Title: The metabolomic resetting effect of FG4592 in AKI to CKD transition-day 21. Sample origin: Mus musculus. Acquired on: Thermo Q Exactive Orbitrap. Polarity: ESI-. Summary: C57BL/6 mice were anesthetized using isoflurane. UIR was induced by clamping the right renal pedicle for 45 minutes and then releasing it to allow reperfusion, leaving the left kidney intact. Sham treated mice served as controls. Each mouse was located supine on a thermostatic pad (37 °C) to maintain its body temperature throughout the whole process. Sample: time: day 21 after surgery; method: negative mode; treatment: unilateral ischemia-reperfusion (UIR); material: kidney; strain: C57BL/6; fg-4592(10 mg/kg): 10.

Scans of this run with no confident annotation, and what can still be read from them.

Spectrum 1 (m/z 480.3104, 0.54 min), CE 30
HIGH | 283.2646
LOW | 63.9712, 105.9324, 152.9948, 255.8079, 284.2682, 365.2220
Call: Likely the lipid LPE 18:0 (C23H48NO7P, [M-H]-).

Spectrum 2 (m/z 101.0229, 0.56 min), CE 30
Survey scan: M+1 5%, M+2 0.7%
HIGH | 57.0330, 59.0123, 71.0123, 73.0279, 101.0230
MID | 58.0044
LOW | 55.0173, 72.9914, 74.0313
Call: Mass differences fit CO to 73.0279, CH2O to 71.0123, C2H2O to 59.0123, CO2 to 57.0330. By mass alone: 73.0279 C3H5O2-, 71.0123 C3H3O2-, 59.0123 C2H3O2-, 57.0330 C3H5O-.

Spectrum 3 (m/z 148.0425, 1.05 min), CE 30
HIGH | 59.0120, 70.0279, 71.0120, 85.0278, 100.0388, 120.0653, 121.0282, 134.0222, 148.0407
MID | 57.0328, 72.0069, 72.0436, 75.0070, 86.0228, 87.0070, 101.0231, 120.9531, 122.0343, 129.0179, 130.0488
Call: Mass differences fit CH4S to 100.0388. By mass alone: 86.0228 C3H4NO2-, 72.0436 C3H6NO-, 71.0120 C3H3O2-, 70.0279 C3H4NO-, 59.0120 C2H3O2-, 57.0328 C3H5O-.

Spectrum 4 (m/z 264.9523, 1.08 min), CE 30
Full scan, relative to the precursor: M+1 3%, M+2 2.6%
HIGH | 166.9742 [C3H4O6P- (loss of H3PO4)]
MID | 78.9575 [O3P- metaphosphate], 176.9352 [H3O7P2- (loss of C3H4O3)]
LOW | 96.9678, 115.9191, 122.9840 [C2H4O4P-], 148.9635, 158.9243
Call: [M-H]- of C3H8O10P2, probably 2,3-Bisphosphoglyceric acid, O=C(O)C(COP(=O)(O)O)OP(=O)(O)O.
Ranked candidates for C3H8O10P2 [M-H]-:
- 81% 2,3-Bisphosphoglyceric acid, O=C(O)C(COP(=O)(O)O)OP(=O)(O)O
- 3% O=C(O)C(CO)OP(=O)(O)OP(=O)(O)O
- 16% not listed

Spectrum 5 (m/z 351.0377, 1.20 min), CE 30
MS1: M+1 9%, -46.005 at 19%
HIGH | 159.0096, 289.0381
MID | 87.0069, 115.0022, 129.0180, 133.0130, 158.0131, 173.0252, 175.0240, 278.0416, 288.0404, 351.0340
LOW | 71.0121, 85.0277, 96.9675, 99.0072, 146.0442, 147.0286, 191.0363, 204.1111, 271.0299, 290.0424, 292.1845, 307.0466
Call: By mass alone: 115.0022 C4H3O4-, 87.0069 C3H3O3-.

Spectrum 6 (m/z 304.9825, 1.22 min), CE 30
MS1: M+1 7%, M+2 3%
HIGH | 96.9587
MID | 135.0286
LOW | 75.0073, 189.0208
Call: Tentative formulas, best first: C10H4F3N2O4S- 0.46; C5H10N2O9PS- 0.12.

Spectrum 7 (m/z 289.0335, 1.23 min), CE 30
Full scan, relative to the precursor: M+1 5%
HIGH | 96.9681 [H2O4P-]
MID | 78.9575 [O3P-], 173.0254, 199.0008 [C4H8O7P- (loss of C3H6O3)], 289.0370
LOW | 138.9790 [C2H4O5P-], 159.0091, 168.9898
Call: Tentatively Sedoheptulose 7-phosphate, O=C(CO)C(O)C(O)C(O)C(O)COP(=O)(O)O (C7H15O10P, [M-H]-). Class: Organooxygen compounds.
Ranked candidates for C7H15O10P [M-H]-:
- 54% Sedoheptulose 7-phosphate, O=C(CO)C(O)C(O)C(O)C(O)COP(=O)(O)O
- 5% O=P(O)(O)OCC1OC(O)(CO)C(O)C(O)C1O
- 41% not listed

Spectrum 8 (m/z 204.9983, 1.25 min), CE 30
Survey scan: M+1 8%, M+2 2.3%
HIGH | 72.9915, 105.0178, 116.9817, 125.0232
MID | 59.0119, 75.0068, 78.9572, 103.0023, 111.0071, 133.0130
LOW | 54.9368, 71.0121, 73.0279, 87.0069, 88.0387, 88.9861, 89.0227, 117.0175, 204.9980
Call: Tentative formulas, best first: C6H5O8- 0.80. If right, neutral C6H6O8, [M-H]-. Assuming C6H5O8-: peaks explained: 133.0130 C4H5O5-, 116.9817 C3HO5-, 105.0178 C3H5O4-, 103.0023 C3H3O4-, 88.9861 C2HO4-, 87.0069 C3H3O3-, 75.0068 C2H3O3-, 72.9915 C2HO3-.

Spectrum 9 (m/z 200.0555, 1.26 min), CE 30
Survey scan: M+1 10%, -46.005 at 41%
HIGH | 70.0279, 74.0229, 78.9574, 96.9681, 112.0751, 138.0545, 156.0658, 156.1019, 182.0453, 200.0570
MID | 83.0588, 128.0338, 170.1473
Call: Mass differences fit CO2 to 156.0658. By mass alone: 128.0338 C5H6NO3-, 74.0229 C2H4NO2-, 70.0279 C3H4NO-. Possible markers: 74.0229 (glycinate).

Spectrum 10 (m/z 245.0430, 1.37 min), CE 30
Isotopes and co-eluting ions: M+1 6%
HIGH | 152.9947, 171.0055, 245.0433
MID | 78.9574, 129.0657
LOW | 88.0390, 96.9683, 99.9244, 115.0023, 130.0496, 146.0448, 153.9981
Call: Tentative formulas, best first: C6H14O8P- 0.64. If right, neutral C6H15O8P, [M-H]-. Assuming C6H14O8P-: fragment formulas: 171.0055 C3H8O6P-, 152.9947 C3H6O5P-, 78.9574 O3P-.

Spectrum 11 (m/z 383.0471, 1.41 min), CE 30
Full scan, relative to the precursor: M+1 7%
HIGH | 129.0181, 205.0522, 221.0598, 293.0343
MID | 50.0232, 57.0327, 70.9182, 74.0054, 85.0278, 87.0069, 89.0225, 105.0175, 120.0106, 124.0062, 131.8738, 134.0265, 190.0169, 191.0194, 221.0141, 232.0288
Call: Tentative composition C12H15O14-. Another ion of the same compound would help confirm this.

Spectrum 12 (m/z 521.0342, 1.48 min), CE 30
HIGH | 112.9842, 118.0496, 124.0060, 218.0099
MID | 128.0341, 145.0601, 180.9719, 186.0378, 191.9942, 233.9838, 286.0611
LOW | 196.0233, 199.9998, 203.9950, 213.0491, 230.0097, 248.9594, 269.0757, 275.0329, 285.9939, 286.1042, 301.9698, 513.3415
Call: By mass alone: 128.0341 C5H6NO3-, 118.0496 C4H8NO3-.

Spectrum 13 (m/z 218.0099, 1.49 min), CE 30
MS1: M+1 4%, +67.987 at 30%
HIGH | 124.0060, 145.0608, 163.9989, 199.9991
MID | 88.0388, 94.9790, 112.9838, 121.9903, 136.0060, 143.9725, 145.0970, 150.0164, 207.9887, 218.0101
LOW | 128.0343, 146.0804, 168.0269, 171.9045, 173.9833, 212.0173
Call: Mass differences fit H2O to 199.9991. By mass alone: 88.0388 C3H6NO2-.

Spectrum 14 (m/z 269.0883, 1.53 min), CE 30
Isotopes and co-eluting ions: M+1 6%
HIGH | 89.0230 [C3H5O3-]
MID | 108.0112, 118.0496, 128.9583
LOW | 112.9840, 116.0448
Call: Composition C9H17O9-; not identified further. A better scan would help confirm this.
Ranked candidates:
- 14% [(2S,3S,4R)-2,3,4,5-tetrahydroxypentyl] 2-hydroxypropanoate, CC(O)C(=O)OCC(O)C(O)C(O)CO as [M+HCOO]-
- 8% CC(O)C(=O)OC(O)C(O)C(O)C(O)C(O)CO as [M-H]-
- 78% not listed

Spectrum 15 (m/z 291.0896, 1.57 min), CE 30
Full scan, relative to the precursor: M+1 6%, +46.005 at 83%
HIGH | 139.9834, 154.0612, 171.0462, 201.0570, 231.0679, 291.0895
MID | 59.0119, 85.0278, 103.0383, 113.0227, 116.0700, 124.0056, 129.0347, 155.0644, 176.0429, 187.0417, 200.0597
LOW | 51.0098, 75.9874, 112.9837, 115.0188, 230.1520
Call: Mass differences fit C2H4O2 to 231.0679. By mass alone: 103.0383 C4H7O3-.

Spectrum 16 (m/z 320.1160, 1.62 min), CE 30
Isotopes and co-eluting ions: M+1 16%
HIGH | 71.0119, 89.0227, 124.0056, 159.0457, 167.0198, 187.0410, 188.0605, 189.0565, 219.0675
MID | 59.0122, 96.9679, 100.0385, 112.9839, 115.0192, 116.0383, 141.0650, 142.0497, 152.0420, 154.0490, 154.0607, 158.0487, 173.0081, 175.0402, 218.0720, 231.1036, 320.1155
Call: By mass alone: 142.0497 C6H8NO3-, 89.0227 C3H5O3-, 71.0119 C3H3O2-, 59.0122 C2H3O2-. Possible markers: 89.0227 (lactate).
